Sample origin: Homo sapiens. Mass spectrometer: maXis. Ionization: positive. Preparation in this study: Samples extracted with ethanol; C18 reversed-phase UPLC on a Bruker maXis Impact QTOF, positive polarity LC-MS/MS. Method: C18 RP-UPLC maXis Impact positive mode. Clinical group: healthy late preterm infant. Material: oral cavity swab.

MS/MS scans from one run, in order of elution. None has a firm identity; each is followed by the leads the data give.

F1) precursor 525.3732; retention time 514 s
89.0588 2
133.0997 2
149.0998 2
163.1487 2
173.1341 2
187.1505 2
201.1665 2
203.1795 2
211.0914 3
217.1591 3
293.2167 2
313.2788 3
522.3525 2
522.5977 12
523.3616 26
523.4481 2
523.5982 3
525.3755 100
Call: C28H54NaO7+; most likely C28H54O7 as [M+Na]+. No structure assigned.

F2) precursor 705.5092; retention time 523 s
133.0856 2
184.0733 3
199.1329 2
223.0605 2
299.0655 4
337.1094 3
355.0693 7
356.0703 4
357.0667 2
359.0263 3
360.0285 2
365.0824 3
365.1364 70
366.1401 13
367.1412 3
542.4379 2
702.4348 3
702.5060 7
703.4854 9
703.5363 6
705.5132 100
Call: Candidate ion formulas, none certain: C38H74O9P+ (score 0.11, explains 85%). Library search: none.

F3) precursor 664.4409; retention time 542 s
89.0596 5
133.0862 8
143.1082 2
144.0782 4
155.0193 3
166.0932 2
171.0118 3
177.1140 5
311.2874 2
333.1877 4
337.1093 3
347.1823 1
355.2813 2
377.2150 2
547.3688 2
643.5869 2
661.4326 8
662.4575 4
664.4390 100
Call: Fragments with one fitting formula: 143.1082 C8H15O2+, 89.0596 C4H9O2+. Often a marker: 89.0596 (polyethylene glycol unit); isomers are possible. No confident formula. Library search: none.

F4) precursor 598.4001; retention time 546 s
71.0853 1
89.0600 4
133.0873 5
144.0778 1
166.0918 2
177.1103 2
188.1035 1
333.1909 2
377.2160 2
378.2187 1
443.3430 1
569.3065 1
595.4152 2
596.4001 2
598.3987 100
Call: Fragments with one fitting formula: 89.0600 C4H9O2+, 71.0853 C5H11+. Often a marker: 89.0600 (polyethylene glycol unit); isomers are possible. No confident formula. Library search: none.

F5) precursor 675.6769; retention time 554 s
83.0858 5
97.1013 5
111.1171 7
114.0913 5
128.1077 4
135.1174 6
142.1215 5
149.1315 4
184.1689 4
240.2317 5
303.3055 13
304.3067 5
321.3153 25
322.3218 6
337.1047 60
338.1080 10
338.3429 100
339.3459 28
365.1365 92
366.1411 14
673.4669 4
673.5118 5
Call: The ion is C44H87N2O2+. Some main peaks are unassigned, so the spectrum may be mixed.
